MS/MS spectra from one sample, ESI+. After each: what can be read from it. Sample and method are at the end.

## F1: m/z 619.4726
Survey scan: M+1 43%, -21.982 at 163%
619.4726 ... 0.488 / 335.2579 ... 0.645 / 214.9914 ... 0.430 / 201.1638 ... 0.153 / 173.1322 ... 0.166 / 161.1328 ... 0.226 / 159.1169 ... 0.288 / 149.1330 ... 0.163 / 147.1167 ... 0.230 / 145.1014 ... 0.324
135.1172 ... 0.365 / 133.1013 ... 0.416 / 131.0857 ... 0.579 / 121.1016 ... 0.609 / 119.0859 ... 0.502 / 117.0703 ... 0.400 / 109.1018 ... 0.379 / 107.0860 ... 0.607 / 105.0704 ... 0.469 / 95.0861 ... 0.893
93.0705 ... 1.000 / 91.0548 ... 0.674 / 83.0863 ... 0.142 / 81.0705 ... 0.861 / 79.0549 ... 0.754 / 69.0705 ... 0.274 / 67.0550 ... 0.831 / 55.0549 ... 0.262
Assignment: Main product ions: 95.0861 C7H11+, 93.0705 C7H9+, 81.0705 C6H9+, 67.0550 C5H7+. Tentative composition C41H63O4+. RT 13.8 min.

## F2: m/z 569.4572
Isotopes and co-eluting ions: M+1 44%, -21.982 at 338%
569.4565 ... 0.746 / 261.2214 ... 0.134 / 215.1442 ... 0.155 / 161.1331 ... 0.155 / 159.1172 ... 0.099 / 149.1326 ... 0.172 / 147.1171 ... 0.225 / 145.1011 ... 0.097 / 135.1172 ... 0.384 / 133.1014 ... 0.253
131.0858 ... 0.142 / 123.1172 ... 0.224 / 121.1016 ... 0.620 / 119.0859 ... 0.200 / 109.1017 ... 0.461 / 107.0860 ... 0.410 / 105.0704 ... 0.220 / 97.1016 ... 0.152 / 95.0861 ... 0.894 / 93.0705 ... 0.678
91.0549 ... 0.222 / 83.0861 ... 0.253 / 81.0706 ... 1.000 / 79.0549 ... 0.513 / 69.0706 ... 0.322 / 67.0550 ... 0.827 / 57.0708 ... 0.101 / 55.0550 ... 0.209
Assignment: Fragment formulas: 121.1016 C9H13+, 95.0861 C7H11+, 93.0705 C7H9+, 81.0706 C6H9+, 79.0549 C6H7+, 67.0550 C5H7+. Tentative composition C37H61O4+. RT 13.8 min.

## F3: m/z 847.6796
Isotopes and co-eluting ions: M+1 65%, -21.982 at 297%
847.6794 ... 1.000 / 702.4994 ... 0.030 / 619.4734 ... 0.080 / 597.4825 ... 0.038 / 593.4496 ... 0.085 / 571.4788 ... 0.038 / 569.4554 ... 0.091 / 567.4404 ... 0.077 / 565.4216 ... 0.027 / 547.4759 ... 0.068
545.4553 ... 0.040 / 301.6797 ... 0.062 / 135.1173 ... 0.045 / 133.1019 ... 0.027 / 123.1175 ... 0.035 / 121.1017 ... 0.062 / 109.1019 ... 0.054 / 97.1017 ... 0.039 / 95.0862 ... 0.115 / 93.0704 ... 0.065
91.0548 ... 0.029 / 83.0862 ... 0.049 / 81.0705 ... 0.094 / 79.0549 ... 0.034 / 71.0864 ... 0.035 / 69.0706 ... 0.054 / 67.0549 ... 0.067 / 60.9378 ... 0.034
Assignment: Assigned ions: 619.4734 C39H64NaO4+, 569.4554 C35H62NaO4+, 95.0862 C7H11+, 81.0705 C6H9+. Tentative composition C53H92NaO6+. RT 13.8 min.

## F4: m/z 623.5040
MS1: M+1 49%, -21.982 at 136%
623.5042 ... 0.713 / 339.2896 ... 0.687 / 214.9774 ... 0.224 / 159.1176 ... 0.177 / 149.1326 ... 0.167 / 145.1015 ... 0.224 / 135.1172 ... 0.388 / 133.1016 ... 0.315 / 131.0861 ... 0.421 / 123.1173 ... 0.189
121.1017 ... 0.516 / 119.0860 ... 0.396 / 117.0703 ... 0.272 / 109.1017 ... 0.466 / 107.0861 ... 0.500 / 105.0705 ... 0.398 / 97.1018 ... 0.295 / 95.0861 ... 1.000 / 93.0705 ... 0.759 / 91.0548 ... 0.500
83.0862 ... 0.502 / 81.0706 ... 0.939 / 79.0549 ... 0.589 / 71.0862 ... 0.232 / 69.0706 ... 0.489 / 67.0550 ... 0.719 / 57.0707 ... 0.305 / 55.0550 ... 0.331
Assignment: Tentative composition C41H67O4+. RT 13.8 min.

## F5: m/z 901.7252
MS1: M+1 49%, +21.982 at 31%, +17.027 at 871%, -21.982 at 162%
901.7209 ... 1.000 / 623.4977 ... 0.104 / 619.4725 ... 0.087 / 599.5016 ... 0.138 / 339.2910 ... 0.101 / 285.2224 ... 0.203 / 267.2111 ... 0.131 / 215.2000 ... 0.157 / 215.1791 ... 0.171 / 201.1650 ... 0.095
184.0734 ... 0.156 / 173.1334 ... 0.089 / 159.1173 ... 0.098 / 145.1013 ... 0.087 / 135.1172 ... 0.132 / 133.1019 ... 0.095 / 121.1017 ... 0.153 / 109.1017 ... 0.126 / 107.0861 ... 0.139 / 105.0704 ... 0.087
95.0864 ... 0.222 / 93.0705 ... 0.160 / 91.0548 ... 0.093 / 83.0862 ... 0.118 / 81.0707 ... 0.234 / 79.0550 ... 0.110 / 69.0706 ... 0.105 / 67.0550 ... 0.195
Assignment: By mass alone: 121.1017 C9H13+, 95.0864 C7H11+, 93.0705 C7H9+, 81.0707 C6H9+, 67.0550 C5H7+. RT 13.9 min.

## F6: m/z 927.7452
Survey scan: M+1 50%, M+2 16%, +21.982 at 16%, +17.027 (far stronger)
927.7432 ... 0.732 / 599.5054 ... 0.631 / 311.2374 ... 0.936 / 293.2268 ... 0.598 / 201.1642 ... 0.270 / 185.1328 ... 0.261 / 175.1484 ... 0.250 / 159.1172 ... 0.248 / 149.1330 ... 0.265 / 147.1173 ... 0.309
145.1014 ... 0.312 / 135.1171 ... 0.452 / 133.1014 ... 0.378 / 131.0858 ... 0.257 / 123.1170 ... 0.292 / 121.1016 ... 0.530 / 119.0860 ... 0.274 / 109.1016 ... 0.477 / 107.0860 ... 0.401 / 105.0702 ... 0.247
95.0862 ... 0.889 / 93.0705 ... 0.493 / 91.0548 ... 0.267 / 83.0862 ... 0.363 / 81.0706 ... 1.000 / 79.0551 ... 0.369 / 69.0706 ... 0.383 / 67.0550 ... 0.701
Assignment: Fragment formulas: 599.5054 C39H67O4+, 311.2374 C22H31O+, 293.2268 C22H29+, 95.0862 C7H11+, 81.0706 C6H9+, 67.0550 C5H7+. Tentative composition C61H99O6+. RT 13.9 min.

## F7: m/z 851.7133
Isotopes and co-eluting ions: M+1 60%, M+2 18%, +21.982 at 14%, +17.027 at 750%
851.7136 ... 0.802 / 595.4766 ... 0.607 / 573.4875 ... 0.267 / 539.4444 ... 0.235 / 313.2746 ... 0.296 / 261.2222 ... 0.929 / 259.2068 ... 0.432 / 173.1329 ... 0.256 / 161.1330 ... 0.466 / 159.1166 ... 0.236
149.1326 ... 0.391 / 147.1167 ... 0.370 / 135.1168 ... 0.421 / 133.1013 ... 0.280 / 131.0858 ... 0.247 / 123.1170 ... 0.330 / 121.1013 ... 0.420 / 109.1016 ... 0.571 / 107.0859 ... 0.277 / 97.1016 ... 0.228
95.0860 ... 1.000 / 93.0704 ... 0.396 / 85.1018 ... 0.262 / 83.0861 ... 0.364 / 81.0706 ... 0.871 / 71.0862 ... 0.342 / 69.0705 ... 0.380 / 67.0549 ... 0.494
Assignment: Tentative composition C55H95O6+. RT 14.0 min.

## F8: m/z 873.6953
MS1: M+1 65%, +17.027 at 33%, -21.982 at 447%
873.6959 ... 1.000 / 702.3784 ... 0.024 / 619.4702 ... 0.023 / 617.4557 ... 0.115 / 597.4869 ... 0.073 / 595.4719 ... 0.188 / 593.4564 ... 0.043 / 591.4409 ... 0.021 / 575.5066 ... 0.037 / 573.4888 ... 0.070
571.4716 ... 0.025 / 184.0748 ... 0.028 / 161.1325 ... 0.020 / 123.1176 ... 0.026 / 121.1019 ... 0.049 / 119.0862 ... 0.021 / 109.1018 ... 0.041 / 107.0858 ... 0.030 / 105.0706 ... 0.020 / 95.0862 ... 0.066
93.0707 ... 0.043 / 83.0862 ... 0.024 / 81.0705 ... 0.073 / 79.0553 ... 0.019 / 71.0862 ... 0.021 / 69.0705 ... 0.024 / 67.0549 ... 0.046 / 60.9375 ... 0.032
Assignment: Main product ions: 617.4557 C39H62NaO4+, 595.4719 C37H64NaO4+, 81.0705 C6H9+. Tentative composition C55H94NaO6+. RT 14.0 min.

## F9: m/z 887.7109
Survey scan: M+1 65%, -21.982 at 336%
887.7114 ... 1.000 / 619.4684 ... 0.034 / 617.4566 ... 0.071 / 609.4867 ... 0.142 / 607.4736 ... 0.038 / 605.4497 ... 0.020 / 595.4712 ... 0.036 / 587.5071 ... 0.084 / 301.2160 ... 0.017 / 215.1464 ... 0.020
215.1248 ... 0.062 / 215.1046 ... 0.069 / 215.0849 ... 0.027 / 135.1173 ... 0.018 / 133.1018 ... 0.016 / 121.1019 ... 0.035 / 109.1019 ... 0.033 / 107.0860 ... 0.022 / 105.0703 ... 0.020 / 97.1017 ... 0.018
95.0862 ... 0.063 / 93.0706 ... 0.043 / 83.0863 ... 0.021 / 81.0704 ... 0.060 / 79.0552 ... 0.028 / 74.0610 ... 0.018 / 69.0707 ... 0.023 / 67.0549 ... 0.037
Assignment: Tentative composition C56H96NaO6+. RT 14.0 min.

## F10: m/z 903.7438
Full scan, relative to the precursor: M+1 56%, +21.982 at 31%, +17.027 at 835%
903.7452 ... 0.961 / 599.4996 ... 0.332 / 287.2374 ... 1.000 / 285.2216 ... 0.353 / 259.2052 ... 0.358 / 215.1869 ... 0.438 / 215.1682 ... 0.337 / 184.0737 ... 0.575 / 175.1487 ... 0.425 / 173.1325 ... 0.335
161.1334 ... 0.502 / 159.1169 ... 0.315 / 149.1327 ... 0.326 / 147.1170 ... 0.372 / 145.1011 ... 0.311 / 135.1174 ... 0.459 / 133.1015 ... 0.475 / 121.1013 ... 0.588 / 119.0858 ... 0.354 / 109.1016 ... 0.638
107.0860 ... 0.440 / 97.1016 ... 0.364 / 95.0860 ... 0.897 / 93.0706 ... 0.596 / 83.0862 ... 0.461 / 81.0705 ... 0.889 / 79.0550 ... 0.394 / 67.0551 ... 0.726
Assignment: By mass alone: 109.1016 C8H13+, 95.0860 C7H11+, 93.0706 C7H9+, 81.0705 C6H9+, 67.0551 C5H7+. RT 14.1 min.

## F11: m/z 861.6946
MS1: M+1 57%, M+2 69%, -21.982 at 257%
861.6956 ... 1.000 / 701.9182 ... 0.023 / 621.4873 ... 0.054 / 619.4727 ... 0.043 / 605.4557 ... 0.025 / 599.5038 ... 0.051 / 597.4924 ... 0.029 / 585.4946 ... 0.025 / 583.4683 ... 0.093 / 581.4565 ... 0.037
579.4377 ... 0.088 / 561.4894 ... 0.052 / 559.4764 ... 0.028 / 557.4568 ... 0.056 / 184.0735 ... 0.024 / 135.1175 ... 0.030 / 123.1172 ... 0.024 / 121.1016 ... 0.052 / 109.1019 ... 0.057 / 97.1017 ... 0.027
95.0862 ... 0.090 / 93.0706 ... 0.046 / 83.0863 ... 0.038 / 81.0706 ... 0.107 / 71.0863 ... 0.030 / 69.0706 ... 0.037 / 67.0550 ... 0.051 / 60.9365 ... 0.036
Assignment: Fragments: 95.0862 C7H11+, 81.0706 C6H9+. C54H94NaO6+; most likely C54H94O6 as [M+Na]+. No structure assigned. Likely class: Glycerolipids. Confidence 0.77. RT 14.1 min.

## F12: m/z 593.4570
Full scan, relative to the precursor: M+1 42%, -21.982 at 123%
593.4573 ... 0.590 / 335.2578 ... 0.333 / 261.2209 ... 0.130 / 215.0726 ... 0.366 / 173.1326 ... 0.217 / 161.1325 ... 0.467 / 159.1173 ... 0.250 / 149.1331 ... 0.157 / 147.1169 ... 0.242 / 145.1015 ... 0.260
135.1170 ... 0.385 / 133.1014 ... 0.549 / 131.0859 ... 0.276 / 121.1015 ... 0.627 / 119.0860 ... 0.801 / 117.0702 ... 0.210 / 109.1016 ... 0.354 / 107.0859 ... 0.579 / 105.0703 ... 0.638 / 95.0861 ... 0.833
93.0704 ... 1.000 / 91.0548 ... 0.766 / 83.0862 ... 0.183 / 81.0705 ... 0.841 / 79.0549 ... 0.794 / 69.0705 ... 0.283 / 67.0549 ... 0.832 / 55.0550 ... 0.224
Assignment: Peaks explained: 119.0860 C9H11+, 95.0861 C7H11+, 93.0704 C7H9+, 81.0705 C6H9+, 79.0549 C6H7+, 67.0549 C5H7+. C39H61O4+; most likely C39H62O5 as [M+H-H2O]+. No structure assigned. Confidence 0.80. RT 14.1 min.

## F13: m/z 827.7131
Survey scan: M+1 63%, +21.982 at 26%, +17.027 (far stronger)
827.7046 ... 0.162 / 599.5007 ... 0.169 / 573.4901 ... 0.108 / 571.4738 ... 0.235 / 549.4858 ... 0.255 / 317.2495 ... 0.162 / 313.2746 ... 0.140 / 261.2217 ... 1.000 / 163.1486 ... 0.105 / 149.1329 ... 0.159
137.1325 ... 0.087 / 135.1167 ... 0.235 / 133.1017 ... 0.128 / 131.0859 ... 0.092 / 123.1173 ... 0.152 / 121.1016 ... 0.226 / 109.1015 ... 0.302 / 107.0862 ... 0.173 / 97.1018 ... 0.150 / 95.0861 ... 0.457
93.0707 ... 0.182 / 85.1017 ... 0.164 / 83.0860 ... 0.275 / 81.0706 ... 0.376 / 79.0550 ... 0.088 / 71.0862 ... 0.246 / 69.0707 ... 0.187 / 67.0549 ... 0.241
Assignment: Tentative composition C53H95O6+. RT 14.2 min.

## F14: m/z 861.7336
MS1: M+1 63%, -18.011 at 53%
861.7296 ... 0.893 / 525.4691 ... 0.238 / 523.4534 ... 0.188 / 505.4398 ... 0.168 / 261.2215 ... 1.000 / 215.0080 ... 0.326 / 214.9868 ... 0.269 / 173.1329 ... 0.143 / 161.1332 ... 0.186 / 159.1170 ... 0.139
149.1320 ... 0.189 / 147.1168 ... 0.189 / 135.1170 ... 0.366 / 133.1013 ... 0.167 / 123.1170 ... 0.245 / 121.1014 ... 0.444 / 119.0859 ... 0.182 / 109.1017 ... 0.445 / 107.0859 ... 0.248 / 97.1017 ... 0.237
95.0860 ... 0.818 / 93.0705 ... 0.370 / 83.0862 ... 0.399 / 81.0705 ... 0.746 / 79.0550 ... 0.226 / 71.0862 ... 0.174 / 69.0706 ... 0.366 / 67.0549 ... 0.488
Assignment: By mass alone: 121.1014 C9H13+, 109.1017 C8H13+, 95.0860 C7H11+, 81.0705 C6H9+, 67.0549 C5H7+. RT 14.2 min.

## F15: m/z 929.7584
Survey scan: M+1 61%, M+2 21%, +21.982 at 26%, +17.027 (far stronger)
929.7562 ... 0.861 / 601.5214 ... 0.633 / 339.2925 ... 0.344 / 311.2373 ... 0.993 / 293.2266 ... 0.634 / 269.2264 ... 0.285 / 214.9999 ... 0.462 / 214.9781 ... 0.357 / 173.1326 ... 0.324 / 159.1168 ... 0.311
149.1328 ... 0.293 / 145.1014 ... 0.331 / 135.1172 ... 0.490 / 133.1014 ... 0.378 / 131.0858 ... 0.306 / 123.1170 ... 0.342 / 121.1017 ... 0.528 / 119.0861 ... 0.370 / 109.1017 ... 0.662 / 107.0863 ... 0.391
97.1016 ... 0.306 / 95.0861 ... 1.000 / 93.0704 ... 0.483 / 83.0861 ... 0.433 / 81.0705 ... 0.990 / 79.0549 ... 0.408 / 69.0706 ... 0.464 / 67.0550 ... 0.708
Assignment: By mass alone: 121.1017 C9H13+, 109.1017 C8H13+, 95.0861 C7H11+, 81.0705 C6H9+, 67.0550 C5H7+. RT 14.3 min.

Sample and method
Source: Danio rerio
MS platform: Thermo Q Exactive HF-X Orbitrap
Method: reversed phase C18, positive/negative switching, lipidomics
Genotype: tango2 mutant
Material: muscle
Time: 4 weeks
This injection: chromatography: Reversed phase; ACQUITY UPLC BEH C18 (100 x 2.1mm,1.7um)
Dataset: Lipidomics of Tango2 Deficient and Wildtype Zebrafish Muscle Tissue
